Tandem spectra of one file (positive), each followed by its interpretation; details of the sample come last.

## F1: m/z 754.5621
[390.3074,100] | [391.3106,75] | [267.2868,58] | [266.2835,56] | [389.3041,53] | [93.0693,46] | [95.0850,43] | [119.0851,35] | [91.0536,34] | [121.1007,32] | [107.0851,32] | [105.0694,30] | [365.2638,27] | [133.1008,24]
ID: Best ion formula, uncertain: C43H79NO7P+. The selected precursor is its M+2 isotope peak. Confidence 0.51. RT = 3480 s

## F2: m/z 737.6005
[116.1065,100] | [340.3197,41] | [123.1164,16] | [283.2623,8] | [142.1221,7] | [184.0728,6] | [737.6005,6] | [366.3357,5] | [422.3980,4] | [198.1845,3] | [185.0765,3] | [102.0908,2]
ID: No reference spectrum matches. Formula candidates: C43H81N2O7+ (score 0.82, explains 92%). If C43H81N2O7+: main product ions: 422.3980 C27H52NO2+, 366.3357 C23H44NO2+, 340.3197 C21H42NO2+, 283.2623 C18H35O2+, 142.1221 C8H16NO+, 123.1164 C9H15+, 116.1065 C6H14NO+. RT = 3519 s

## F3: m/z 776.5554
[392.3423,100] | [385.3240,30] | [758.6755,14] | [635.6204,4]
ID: Ion formula C45H79NO7P+; adduct and structure open. This scan alone may not settle the call. Confidence 0.98. RT = 3513 s

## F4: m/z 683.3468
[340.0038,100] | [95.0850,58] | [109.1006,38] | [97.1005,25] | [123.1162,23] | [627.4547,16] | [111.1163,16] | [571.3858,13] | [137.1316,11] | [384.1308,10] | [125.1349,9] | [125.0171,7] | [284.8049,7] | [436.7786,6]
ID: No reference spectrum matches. No confident formula. Low-mass fragments fit 137.1316 C10H17+, 123.1162 C9H15+, 111.1163 C8H15+, 109.1006 C8H13+, 97.1005 C7H13+, 95.0850 C7H11+. RT = 3514 s

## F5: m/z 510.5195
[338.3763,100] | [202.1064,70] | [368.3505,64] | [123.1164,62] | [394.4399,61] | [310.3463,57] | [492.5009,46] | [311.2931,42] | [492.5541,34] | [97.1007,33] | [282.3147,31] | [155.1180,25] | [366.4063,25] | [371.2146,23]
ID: Reads as inorganic or metal-containing ion. This scan alone may not settle the call. Confidence 0.63. RT = 3613 s

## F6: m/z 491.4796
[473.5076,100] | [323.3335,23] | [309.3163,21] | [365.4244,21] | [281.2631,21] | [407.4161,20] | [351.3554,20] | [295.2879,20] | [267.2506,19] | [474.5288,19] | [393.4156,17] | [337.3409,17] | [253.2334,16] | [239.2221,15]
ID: Best ion formula, uncertain: C33H63O2+. This scan alone may not settle the call. Much of the strong signal is not assigned to this ion. RT = 3506 s

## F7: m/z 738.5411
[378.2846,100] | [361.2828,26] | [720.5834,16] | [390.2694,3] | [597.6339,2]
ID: Best ion formula, uncertain: C42H77NO7P+. RT = 3433 s

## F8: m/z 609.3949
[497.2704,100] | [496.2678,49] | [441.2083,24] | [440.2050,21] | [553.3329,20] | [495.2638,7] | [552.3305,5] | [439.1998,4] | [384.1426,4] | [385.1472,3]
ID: Best ion formula, uncertain: C38H56O4P+. The selected precursor is its M+2 isotope peak. RT = 3572 s

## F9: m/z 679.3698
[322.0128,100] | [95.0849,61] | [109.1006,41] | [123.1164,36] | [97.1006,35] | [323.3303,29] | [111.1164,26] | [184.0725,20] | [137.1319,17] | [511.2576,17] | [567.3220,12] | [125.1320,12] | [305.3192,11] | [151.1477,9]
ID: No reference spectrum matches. No confident formula. Low-mass fragments fit 151.1477 C11H19+, 137.1319 C10H17+, 125.1320 C9H17+, 123.1164 C9H15+, 111.1164 C8H15+, 109.1006 C8H13+, 97.1006 C7H13+, 95.0849 C7H11+. RT = 3449 s

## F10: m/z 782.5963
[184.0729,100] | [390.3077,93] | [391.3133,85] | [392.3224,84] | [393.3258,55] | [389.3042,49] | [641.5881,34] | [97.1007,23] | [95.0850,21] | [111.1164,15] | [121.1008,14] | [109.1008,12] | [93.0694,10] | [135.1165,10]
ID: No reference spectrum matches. No confident formula. Low-mass fragments fit 135.1165 C10H15+, 121.1008 C9H13+, 111.1164 C8H15+, 109.1008 C8H13+, 97.1007 C7H13+, 95.0850 C7H11+, 93.0694 C7H9+. RT = 3644 s

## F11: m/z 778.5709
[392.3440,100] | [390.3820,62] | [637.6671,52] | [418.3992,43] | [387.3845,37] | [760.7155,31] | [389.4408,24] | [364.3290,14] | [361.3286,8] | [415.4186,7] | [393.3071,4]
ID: Tentatively the lipid PE 40:4 (C45H82NO8P, [M+H-H2O]+). RT = 3532 s

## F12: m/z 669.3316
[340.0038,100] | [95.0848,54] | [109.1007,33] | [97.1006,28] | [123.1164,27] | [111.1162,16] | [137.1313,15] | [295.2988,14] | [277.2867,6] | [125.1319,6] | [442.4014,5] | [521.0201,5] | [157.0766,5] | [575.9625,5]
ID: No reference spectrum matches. No confident formula. Low-mass fragments fit 125.1319 C9H17+, 123.1164 C9H15+, 111.1162 C8H15+, 109.1007 C8H13+, 97.1006 C7H13+, 95.0848 C7H11+. RT = 3416 s

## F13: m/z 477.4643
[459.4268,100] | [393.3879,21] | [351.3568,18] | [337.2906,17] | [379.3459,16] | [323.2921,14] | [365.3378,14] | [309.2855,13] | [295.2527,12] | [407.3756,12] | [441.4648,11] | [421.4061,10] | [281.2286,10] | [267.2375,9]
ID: Ion formula C32H61O2+; adduct and structure open. This scan alone may not settle the call. Much of the strong signal is not assigned to this ion. RT = 3464 s

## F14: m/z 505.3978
[123.1164,100] [C9H15+] | [109.1007,93] [C8H13+] | [97.1007,71] [C7H13+] | [111.1165,64] [C8H15+] | [95.0849,58] [C7H11+] | [151.1475,57] [C11H19+] | [137.1321,55] [C10H17+] | [487.4861,38] | [165.1634,34] [C12H21+] | [125.1321,30] [C9H17+] | [99.0802,20] [C6H11O+] | [127.1119,18] [C8H15O+] | [113.0591,17] [C6H9O2+] | [179.1783,14] [C13H23+]
ID: Best ion formula, uncertain: C30H53N2O4+. Confidence 0.57. RT = 3640 s

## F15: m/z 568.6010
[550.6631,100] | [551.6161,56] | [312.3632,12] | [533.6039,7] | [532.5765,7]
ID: Best ion formula, uncertain: C37H78NO2+. This scan alone may not settle the call. RT = 3491 s

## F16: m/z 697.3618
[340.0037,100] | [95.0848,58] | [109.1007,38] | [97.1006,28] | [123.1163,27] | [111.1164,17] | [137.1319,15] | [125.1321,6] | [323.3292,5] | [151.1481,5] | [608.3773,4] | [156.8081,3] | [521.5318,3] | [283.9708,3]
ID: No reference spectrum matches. No confident formula. Low-mass fragments fit 151.1481 C11H19+, 137.1319 C10H17+, 125.1321 C9H17+, 123.1163 C9H15+, 111.1164 C8H15+, 109.1007 C8H13+, 97.1006 C7H13+, 95.0848 C7H11+. RT = 3591 s

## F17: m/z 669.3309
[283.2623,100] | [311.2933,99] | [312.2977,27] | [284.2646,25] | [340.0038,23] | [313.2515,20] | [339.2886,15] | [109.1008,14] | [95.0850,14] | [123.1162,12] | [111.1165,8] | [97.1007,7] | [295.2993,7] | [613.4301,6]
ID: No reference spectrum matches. No confident formula. Low-mass fragments fit 123.1162 C9H15+, 111.1165 C8H15+, 109.1008 C8H13+, 97.1007 C7H13+, 95.0850 C7H11+. RT = 3645 s

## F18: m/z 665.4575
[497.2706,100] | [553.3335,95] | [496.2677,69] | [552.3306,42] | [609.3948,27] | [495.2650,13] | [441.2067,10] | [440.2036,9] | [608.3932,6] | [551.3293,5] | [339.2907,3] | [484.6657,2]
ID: Best ion formula, uncertain: C42H64O4P+. The selected precursor is its M+2 isotope peak. RT = 3619 s

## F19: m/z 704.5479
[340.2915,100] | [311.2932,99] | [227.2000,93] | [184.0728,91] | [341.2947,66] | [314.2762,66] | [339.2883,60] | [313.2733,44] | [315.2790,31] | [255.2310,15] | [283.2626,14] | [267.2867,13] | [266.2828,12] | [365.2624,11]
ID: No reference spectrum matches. No confident formula. RT = 3504 s

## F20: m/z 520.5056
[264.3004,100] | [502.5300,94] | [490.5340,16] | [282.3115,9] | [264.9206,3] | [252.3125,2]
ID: Ion formula C34H66NO2+; adduct and structure open. This scan alone may not settle the call. Much of the strong signal is not assigned to this ion. RT = 3425 s

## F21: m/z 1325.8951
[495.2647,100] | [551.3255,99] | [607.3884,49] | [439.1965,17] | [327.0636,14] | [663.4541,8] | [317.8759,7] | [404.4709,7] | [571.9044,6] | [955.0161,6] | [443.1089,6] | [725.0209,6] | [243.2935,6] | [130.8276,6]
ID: Ion formula C84H127O8P2+; adduct and structure open. This ion alone may not settle the call. Much of the strong signal is not assigned to this ion. RT = 3564 s

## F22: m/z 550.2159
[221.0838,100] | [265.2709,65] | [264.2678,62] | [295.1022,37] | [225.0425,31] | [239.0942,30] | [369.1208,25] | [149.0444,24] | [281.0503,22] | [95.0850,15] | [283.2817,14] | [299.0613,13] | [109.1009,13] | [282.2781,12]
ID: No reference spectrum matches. No confident formula. Low-mass fragments fit 109.1009 C8H13+, 95.0850 C7H11+. RT = 3581 s

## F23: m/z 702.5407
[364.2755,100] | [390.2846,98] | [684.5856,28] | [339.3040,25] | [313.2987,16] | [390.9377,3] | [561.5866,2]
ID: Best ion formula, uncertain: C39H77NO7P+. This scan alone may not settle the call. RT = 3488 s

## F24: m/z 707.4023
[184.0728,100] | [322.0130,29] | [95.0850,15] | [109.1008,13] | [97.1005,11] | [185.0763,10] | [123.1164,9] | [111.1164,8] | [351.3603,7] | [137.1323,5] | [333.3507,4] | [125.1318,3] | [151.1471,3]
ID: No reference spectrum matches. Formula candidates: C44H55N2O6+ (score 0.16, explains 89%). Low-mass fragments fit 123.1164 C9H15+, 111.1164 C8H15+, 109.1008 C8H13+, 97.1005 C7H13+, 95.0850 C7H11+. RT = 3625 s

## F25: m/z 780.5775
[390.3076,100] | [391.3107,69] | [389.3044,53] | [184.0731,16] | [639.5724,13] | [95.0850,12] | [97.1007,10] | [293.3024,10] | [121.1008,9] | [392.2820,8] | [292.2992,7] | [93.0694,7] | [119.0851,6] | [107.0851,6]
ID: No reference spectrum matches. No confident formula. Low-mass fragments fit 121.1008 C9H13+, 119.0851 C9H11+, 107.0851 C8H11+, 97.1007 C7H13+, 95.0850 C7H11+, 93.0694 C7H9+. RT = 3509 s

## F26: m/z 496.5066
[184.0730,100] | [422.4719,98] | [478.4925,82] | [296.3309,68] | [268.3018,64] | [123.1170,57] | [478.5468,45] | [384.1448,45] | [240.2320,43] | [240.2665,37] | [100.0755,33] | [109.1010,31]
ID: Reads as inorganic or metal-containing ion. This scan alone may not settle the call. Confidence 0.73. RT = 3510 s

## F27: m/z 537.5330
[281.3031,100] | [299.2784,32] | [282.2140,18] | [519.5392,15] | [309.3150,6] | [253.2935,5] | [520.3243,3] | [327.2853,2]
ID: Ion formula C34H69N2O2+; adduct and structure open. This scan alone may not settle the call. Much of the strong signal is not assigned to this ion. RT = 3503 s

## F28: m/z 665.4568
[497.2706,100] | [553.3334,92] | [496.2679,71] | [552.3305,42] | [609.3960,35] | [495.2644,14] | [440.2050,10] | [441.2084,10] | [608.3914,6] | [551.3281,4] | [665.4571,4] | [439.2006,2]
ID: Best ion formula, uncertain: C42H64O4P+. The selected precursor is its M+2 isotope peak. RT = 3558 s

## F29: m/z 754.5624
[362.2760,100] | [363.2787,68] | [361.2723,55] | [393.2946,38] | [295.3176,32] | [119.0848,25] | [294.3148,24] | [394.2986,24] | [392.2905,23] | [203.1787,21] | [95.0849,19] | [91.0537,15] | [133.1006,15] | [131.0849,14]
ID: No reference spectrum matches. No confident formula. Low-mass fragments fit 133.1006 C10H13+, 131.0849 C10H11+, 119.0848 C9H11+, 95.0849 C7H11+, 91.0537 C7H7+. RT = 3541 s

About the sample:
Sample origin: Homo sapiens
Acquired on: LTQ Orbitrap Velos
Sample: extract: MPLEx chloroform phase (lipids); time: 24 h; method: lipidomics, positive mode, HSS T3 column, LTQ Orbitrap Velos; treatment: icMERS-CoV infection; material: primary human microvascular endothelial cells
Title: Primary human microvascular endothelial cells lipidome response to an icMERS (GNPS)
